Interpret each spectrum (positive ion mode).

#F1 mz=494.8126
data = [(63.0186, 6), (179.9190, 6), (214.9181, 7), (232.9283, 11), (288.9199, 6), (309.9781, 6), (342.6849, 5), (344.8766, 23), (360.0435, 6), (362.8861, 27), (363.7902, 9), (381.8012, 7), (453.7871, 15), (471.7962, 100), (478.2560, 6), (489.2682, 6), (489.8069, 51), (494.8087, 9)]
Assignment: Likely inorganic or metal-containing ion. (p = 0.80). Collision energy 15.

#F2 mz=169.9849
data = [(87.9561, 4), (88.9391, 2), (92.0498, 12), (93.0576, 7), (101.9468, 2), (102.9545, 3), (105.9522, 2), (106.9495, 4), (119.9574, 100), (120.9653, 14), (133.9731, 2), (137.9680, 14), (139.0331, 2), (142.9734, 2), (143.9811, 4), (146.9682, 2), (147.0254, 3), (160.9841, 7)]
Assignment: Likely inorganic or metal-containing ion. (p = 0.80). Collision energy 20.

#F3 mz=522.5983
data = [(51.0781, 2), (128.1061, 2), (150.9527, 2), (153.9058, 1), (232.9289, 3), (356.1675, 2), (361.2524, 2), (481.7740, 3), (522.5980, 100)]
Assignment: Tentative composition C36H76N+. Collision energy 15.

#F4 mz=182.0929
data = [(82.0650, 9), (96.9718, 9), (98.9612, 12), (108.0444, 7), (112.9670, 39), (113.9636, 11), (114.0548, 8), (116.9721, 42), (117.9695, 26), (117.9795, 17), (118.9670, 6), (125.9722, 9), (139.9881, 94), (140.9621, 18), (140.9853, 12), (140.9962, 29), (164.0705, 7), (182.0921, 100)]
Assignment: Small ions: 114.0548 C5H8NO2+, 108.0444 C6H6NO+, 82.0650 C5H8N+. Collision energy 20.

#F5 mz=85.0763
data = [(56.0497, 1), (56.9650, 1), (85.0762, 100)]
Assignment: Tentative composition C4H9N2+. (p = 0.66). Collision energy 20.
Assigned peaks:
  m/z 56.0497 C3H6N+
  m/z 85.0762 C4H9N2+ (precursor)

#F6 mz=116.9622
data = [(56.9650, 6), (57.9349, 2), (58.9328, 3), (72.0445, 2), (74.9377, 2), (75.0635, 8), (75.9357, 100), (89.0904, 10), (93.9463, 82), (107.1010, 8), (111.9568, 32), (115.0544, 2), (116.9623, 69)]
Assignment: Likely inorganic or metal-containing ion. (p = 0.80). Collision energy 25.

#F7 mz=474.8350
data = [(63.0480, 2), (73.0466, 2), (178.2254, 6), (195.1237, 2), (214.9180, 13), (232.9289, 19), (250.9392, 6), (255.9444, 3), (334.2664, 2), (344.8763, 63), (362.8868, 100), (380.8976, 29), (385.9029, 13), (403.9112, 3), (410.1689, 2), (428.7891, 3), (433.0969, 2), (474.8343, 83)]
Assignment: Likely inorganic or metal-containing ion. (p = 0.80). Collision energy 15.

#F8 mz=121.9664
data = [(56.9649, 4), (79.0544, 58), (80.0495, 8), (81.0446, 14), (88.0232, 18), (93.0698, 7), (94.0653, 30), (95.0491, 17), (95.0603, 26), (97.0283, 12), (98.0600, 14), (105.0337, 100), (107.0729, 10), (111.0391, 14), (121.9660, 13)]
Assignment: Not annotated. Collision energy 20.

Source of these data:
Study organism: Homo sapiens
Study: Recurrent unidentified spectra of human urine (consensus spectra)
